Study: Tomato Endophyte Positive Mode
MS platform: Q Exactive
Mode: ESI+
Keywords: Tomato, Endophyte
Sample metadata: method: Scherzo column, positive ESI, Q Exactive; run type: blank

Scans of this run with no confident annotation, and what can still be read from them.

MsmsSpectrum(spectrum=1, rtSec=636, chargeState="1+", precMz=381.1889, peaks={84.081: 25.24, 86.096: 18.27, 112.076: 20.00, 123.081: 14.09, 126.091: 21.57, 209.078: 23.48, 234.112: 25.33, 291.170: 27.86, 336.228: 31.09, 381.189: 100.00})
Small ions: 126.091 C7H12NO+, 123.081 C8H11O+, 112.076 C6H10NO+, 86.096 C5H12N+, 84.081 C5H10N+. Commonly read as 86.096 (leucine or isoleucine immonium), 84.081 (lysine or pipecolate immonium), though other structures fit.

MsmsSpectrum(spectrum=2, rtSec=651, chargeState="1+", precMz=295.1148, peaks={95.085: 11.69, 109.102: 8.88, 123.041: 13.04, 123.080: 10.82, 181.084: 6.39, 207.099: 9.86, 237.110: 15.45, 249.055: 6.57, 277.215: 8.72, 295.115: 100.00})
Ion formula probably C13H20NaO6+. This ion alone may not settle the call.
Peaks:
95.085 = C7H11+
109.102 = C8H13+
123.041 = C5H8NaO2+
123.080 = C8H11O+
181.084 = C8H14NaO3+
207.099 = C10H16NaO3+ loss of C3H4O3
237.110 = C11H18NaO4+ loss of C2H2O2
295.115 = precursor

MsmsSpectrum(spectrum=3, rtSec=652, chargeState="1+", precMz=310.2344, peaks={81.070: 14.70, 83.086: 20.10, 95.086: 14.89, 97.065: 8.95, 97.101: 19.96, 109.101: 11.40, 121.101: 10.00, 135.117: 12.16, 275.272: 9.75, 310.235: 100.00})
C16H33NNaO3+; most likely C16H33NO3 as [M+Na]+. No structure assigned. Class: Fatty Acyls. This ion alone may not settle the call.
Peaks:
81.070 = C6H9+
83.086 = C6H11+
95.086 = C7H11+
97.065 = C6H9O+
97.101 = C7H13+
109.101 = C8H13+
121.101 = C9H13+
135.117 = C10H15+
310.235 = precursor

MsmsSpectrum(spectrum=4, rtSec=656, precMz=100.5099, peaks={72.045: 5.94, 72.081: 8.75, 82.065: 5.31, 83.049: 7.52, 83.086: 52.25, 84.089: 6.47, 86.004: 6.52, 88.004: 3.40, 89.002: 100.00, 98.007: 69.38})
No confident match or formula.

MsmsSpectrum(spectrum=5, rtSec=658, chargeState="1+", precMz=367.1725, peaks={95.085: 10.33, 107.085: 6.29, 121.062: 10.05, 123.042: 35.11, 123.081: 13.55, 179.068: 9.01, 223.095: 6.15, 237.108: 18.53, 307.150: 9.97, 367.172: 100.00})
C17H28NaO7+; most likely C17H28O7 as [M+Na]+. No structure assigned.
Peaks:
95.085 = C7H11+
107.085 = C8H11+
121.062 = C6H10NaO+
123.042 = C5H8NaO2+
123.081 = C8H11O+
179.068 = C8H12NaO3+
223.095 = C10H16NaO4+
367.172 = precursor

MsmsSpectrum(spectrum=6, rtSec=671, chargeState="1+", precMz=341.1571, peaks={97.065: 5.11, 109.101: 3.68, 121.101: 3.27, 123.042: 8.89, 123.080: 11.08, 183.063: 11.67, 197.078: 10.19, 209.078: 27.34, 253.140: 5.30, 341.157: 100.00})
Ion formula probably C15H26NaO7+.
Peaks:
97.065 = C6H9O+
109.101 = C8H13+
121.101 = C9H13+
123.042 = C5H8NaO2+
123.080 = C8H11O+
183.063 = C7H12NaO4+
197.078 = C8H14NaO4+
209.078 = C9H14NaO4+
253.140 = C12H22NaO4+ loss of C3H4O3
341.157 = precursor

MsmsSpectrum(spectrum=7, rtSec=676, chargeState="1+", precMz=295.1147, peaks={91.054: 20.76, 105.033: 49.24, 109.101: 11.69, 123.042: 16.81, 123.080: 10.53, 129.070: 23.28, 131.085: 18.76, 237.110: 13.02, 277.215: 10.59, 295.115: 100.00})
Ion formula probably C13H20NaO6+. This ion alone may not settle the call.
Peaks:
91.054 = C7H7+
105.033 = C7H5O+
109.101 = C8H13+
123.042 = C5H8NaO2+
123.080 = C8H11O+
129.070 = C10H9+
131.085 = C10H11+
237.110 = C11H18NaO4+ loss of C2H2O2
295.115 = precursor

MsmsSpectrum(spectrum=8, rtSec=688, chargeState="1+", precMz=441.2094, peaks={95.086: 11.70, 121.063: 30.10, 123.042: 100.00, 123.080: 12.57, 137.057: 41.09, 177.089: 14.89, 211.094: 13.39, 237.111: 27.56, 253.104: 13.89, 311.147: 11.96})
Ranked ion formulas (unconfirmed): C20H34NaO9+ 0.23. Small ions: 123.080 C8H11O+, 95.086 C7H11+.

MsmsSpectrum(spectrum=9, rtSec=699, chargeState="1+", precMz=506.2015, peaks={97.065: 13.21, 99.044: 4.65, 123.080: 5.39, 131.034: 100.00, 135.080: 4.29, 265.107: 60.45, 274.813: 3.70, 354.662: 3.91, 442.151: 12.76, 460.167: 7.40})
Ion formula probably C25H32NO10+. Class: Benzene and substituted derivatives.
Candidates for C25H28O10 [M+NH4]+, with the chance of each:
0.15 CC(C)(c1ccc(OCC(COC=O)OC=O)cc1)c1ccc(OCC(COC=O)OC=O)cc1 (in silico)
0.85 other
Peaks:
97.065 = C6H9O+
99.044 = C5H7O2+
123.080 = C8H11O+
131.034 = C5H7O4+
135.080 = C9H11O+
265.107 = C14H17O5+

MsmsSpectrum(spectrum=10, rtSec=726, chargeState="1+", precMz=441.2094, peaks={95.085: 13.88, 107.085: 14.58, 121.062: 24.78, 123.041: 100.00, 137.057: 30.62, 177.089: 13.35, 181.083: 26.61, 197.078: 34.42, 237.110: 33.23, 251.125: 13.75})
C20H34NaO9+; most likely C20H34O9 as [M+Na]+. No structure assigned.
Peaks:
95.085 = C7H11+
107.085 = C8H11+
121.062 = C6H10NaO+
123.041 = C5H8NaO2+
137.057 = C6H10NaO2+
177.089 = C9H14NaO2+
181.083 = C8H14NaO3+
197.078 = C8H14NaO4+
237.110 = C11H18NaO4+
251.125 = C12H20NaO4+

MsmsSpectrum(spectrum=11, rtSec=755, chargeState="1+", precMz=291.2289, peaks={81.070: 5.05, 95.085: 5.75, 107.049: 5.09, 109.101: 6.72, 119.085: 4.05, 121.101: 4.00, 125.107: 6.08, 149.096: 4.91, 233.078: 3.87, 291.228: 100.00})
Ion formula probably C17H32NaO2+. This ion alone may not settle the call.
Peaks:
81.070 = C6H9+
95.085 = C7H11+
109.101 = C8H13+
119.085 = C9H11+
121.101 = C9H13+
291.228 = precursor

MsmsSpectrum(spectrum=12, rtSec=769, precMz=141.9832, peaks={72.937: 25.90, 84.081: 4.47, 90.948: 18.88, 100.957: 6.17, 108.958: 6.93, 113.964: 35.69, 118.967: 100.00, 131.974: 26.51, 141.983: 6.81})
Likely inorganic or metal-containing ion.

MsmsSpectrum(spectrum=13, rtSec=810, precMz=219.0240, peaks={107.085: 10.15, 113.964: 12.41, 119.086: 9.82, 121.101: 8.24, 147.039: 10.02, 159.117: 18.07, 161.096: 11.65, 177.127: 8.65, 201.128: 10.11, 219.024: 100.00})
No confident match or formula.

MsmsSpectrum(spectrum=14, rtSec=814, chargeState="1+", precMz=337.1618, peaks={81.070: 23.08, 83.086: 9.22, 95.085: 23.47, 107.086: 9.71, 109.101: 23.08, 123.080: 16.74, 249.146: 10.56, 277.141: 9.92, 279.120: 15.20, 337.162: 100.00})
Ion formula probably C16H26NaO6+. This spectrum alone may not be enough to confirm it.
Peaks:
81.070 = C6H9+
83.086 = C6H11+
95.085 = C7H11+
107.086 = C8H11+
109.101 = C8H13+
123.080 = C8H11O+
249.146 = C13H22NaO3+ loss of C3H4O3
277.141 = C14H22NaO4+ loss of C2H4O2
279.120 = C13H20NaO5+ loss of C3H6O
337.162 = precursor

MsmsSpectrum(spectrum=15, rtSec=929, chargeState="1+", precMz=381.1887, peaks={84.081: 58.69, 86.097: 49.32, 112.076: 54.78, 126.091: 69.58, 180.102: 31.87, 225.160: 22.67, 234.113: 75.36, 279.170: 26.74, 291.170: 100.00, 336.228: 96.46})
Small ions: 126.091 C7H12NO+, 112.076 C6H10NO+, 86.097 C5H12N+, 84.081 C5H10N+. Commonly read as 86.097 (leucine or isoleucine immonium), 84.081 (lysine or pipecolate immonium), though other structures fit.

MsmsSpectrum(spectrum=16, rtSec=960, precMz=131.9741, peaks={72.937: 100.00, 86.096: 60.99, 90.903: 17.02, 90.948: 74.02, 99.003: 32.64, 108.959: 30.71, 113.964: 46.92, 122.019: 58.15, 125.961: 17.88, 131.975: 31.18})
Probably not a sample metabolite as such: iron adduct ion, FeC2H6NO2+.
